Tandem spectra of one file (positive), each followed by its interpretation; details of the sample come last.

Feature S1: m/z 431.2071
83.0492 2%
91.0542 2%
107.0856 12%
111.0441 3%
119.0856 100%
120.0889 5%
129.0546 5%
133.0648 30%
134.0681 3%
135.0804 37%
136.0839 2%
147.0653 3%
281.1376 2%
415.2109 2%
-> Ion formula probably C24H31O7+. Retention 4.8 min.
Peak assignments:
  135.0804 C9H11O+
  133.0648 C9H9O+
  129.0546 C6H9O3+
  119.0856 C9H11+
  107.0856 C8H11+

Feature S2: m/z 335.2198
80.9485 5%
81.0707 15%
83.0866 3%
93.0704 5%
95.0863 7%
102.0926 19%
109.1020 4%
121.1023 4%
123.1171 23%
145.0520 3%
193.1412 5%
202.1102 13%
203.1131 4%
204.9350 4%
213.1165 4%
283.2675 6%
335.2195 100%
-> Ion formula probably C18H32NaO4+. This scan alone may not settle the call. Retention 4.8 min.

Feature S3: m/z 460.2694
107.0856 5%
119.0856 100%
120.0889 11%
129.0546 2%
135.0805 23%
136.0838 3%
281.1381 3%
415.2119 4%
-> Likely formula C26H34O6 ([M+NH4]+, ion C26H38NO6+). This scan alone may not settle the call. Retention 4.8 min.
Peak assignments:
  415.2119 C24H31O6+ (C2H7N lost)
  135.0805 C9H11O+
  119.0856 C9H11+
  107.0856 C8H11+

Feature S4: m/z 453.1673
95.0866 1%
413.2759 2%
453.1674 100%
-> Ion formula probably C24H30KO6+. This scan alone may not settle the call. Retention 4.8 min.

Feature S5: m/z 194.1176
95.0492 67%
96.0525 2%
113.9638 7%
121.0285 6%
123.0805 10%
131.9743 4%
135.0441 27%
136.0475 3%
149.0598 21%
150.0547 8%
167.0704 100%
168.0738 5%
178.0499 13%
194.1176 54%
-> Composition C11H16NO2+; not identified further. Retention 4.9 min.
Peak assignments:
  194.1176 C11H16NO2+ precursor
  150.0547 C8H8NO2+ (C3H8 lost)
  149.0598 C9H9O2+ (C2H7N lost)
  135.0441 C8H7O2+ (C3H9N lost)
  123.0805 C8H11O+ (C3H5NO lost)
  121.0285 C7H5O2+ (C4H11N lost)
  95.0492 C6H7O+ (C5H9NO lost)

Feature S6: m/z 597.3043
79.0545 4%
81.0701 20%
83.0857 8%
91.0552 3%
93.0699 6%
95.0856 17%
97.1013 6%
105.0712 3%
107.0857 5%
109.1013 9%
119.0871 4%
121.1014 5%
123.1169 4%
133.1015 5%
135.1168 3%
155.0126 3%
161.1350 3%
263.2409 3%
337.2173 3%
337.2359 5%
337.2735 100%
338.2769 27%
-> Tentatively the lipid LPI 18:2 (C27H49O12P, [M+H]+). Retention 4.9 min.
Peak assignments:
  337.2735 C21H37O3+
  133.1015 C10H13+
  123.1169 C9H15+
  121.1014 C9H13+
  109.1013 C8H13+
  107.0857 C8H11+
  97.1013 C7H13+
  95.0856 C7H11+
  93.0699 C7H9+
  83.0857 C6H11+
  81.0701 C6H9+
  79.0545 C6H7+

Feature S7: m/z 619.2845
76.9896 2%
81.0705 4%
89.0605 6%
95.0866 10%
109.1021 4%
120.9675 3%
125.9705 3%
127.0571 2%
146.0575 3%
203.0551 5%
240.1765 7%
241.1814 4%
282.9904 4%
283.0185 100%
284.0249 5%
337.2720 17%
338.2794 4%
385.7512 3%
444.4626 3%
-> Probably LPI 18:2, C27H49O12P, as [M+Na]+. Retention 4.9 min.
Peak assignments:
  337.2720 C19H38NaO3+
  283.0185 C6H13NaO9P+
  203.0551 C8H11O6+
  95.0866 C7H11+
  89.0605 C4H9O2+

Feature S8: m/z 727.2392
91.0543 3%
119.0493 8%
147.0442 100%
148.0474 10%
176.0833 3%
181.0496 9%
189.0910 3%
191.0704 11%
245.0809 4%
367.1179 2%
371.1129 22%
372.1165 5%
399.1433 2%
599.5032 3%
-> Ion formula probably C40H39O13+. Retention 4.9 min.
Peak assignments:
  371.1129 C20H19O7+
  245.0809 C14H13O4+
  191.0704 C11H11O3+
  181.0496 C9H9O4+
  147.0442 C9H7O2+
  119.0493 C8H7O+

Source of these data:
Organism or sample type: Zea mays
MS platform: Q-Exactive
Preparation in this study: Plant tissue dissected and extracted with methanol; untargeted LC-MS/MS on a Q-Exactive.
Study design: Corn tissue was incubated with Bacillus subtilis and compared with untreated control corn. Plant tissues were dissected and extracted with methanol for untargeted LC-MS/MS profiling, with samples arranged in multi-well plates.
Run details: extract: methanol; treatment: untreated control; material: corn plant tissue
Project: Corn-Bacillus Interaction V
